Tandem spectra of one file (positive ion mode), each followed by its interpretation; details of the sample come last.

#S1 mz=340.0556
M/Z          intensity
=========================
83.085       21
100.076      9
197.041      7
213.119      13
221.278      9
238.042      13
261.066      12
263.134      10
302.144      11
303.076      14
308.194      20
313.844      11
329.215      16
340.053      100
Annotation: By mass alone: 100.076 C5H10NO+, 83.085 C6H11+. Observed at 63 s.

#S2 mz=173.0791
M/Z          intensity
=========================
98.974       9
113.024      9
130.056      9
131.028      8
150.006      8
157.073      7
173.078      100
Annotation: Tentative composition C6H14NaO4+. This scan alone may not settle the call. Observed at 90 s.

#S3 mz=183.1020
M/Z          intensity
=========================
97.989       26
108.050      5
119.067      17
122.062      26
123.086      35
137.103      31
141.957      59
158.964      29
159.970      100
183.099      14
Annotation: The ion is C10H15O3+. This scan alone may not settle the call. Much of the strong signal is not assigned to this ion. Observed at 139 s.

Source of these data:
Acquired on: maXis
Preparation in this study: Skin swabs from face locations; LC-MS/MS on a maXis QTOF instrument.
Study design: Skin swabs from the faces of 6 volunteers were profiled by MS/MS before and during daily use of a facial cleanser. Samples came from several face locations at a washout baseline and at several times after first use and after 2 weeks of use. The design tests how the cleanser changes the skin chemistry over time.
Run details: run type: pooled QC
Dataset: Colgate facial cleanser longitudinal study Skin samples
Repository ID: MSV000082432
